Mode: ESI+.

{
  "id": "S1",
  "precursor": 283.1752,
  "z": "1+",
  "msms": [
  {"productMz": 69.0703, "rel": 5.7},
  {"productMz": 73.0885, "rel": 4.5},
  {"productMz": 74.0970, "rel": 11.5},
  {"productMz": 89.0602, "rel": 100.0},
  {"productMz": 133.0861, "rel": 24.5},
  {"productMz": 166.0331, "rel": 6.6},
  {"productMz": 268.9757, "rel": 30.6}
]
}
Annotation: Tentatively Hexaethylene glycol, OCCOCCOCCOCCOCCOCCO (C12H26O7, [M+H]+). Estimated probability 0.66. RT 2.2 min.
Assigned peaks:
- 69.0703: C5H9+
- 89.0602: C4H9O2+
- 133.0861: C6H13O3+
Structure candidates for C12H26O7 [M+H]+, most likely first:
- Hexaethylene glycol, OCCOCCOCCOCCOCCOCCO 0.66
- something else 0.34

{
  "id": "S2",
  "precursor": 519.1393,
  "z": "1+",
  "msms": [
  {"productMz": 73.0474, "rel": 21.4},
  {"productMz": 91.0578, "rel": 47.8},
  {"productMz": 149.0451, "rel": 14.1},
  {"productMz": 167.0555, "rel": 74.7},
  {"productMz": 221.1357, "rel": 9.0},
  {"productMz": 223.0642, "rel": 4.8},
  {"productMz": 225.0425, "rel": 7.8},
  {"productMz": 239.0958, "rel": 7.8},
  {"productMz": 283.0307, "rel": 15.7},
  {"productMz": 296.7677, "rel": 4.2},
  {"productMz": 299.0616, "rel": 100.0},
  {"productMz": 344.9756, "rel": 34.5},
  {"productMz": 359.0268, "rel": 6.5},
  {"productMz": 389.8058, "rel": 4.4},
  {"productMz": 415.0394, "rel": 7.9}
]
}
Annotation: Likely siloxane background ion. Estimated probability 0.95. RT 2.3 min.

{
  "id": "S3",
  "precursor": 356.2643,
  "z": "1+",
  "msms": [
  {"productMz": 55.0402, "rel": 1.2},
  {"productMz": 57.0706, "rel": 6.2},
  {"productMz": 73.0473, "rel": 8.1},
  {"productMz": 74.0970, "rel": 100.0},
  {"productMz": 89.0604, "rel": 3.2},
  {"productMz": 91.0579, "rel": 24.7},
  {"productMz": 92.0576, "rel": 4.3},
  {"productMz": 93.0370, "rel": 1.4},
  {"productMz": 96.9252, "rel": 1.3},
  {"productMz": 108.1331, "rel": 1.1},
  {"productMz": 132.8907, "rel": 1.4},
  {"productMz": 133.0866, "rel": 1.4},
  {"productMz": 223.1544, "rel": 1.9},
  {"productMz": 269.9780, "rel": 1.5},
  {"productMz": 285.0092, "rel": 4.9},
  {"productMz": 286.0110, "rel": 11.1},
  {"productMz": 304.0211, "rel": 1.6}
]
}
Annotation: Low-mass fragments fit 74.0970 C4H12N+, 57.0706 C4H9+. RT 2.3 min.

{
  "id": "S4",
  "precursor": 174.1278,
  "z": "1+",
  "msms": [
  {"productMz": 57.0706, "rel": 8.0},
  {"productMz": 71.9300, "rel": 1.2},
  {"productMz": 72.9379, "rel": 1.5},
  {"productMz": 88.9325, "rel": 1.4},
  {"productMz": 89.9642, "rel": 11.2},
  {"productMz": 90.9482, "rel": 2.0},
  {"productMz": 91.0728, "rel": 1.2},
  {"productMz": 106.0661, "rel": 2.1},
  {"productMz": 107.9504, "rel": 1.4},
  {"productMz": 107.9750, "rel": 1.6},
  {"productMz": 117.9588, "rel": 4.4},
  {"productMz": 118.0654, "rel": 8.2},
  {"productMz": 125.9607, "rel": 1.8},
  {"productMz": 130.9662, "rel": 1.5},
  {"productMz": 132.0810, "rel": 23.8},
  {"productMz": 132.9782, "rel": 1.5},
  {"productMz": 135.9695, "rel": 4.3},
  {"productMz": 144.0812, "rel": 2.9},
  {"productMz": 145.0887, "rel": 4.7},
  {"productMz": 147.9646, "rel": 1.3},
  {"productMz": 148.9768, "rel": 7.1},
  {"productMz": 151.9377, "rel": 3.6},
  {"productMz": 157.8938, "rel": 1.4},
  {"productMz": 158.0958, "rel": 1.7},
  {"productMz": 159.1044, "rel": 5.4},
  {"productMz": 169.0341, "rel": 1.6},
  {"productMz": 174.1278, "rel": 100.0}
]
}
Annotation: Tentatively 2,2,4-Trimethyl-1,2-dihydroquinoline, CC1=CC(C)(C)Nc2ccccc21 (C12H15N, [M+H]+). Estimated probability 0.64. RT 2.3 min.
Assigned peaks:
- 57.0706: C4H9+
- 106.0661: C7H8N+ (C5H8 lost)
- 118.0654: C8H8N+ (C4H8 lost)
- 132.0810: C9H10N+ (C3H6 lost)
- 144.0812: C10H10N+ (C2H6 lost)
- 145.0887: C10H11N+•
- 159.1044: C11H13N+•
- 174.1278: C12H16N+ precursor
Structure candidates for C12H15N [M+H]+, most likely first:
- 2,2,4-Trimethyl-1,2-dihydroquinoline, CC1=CC(C)(C)Nc2ccccc21 0.64
- 3-tert-butyl-1H-indole, CC(C)(C)c1c[nH]c2ccccc12 0.06
- 2-tert-butyl-3H-indole, CC(C)(C)C1=Nc2ccccc2C1 0.04
- something else 0.26

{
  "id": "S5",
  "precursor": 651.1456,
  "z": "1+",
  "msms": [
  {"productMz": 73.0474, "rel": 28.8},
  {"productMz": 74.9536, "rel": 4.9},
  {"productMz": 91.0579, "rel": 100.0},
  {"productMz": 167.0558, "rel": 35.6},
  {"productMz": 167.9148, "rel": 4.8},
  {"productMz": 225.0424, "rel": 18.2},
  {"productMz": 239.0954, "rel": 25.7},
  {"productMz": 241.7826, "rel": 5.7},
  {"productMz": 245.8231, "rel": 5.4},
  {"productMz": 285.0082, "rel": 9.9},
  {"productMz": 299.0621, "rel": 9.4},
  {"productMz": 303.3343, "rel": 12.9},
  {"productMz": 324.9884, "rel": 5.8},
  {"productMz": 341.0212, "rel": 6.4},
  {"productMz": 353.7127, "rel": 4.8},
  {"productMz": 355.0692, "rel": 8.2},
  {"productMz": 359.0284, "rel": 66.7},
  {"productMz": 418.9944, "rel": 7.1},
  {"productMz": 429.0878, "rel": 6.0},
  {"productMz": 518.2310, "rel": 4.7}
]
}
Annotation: Likely siloxane background ion. Estimated probability 0.95. RT 2.3 min.

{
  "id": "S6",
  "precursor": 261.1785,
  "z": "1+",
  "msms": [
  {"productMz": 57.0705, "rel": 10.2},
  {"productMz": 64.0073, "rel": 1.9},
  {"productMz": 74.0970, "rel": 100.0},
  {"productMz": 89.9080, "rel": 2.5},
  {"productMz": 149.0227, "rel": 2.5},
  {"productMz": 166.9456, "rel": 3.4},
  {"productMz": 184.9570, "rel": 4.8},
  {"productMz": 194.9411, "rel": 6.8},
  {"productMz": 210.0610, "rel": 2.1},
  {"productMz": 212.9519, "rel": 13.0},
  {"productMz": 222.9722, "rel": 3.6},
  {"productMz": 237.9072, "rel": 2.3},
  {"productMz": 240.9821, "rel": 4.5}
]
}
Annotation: Low-mass fragments fit 74.0970 C4H12N+, 57.0705 C4H9+. RT 2.4 min.

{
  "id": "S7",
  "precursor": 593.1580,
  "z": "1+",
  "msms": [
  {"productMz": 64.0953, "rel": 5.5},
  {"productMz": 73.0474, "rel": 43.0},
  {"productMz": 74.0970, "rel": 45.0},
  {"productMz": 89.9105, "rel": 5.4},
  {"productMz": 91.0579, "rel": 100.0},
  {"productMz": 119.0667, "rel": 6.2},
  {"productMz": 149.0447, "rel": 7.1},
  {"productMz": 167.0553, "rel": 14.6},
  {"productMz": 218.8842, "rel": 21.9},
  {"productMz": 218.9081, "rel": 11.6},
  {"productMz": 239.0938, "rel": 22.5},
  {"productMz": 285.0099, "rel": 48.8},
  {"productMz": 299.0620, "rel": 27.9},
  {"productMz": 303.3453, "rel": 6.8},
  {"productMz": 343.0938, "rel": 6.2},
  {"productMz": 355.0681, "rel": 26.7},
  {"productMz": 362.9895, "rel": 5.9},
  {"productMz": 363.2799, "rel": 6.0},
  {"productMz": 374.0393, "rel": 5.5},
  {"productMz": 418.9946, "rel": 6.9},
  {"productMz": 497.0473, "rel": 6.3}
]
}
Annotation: Likely siloxane background ion. Estimated probability 0.95. RT 2.4 min.

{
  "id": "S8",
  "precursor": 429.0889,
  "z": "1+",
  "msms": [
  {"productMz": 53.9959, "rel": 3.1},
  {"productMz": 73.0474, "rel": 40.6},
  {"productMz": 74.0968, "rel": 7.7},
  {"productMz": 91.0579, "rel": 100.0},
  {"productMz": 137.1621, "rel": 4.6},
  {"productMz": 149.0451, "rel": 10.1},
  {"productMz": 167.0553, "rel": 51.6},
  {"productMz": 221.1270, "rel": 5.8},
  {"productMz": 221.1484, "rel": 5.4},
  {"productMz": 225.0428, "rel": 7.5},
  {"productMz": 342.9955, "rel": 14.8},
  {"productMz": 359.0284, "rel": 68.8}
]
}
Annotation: Likely siloxane background ion. Estimated probability 0.95. RT 2.5 min.

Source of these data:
MS platform: Q Exactive HF
This injection: run type: blank
Study: Iron Oxidizing Bacteria Exo-Metabolomics
MassIVE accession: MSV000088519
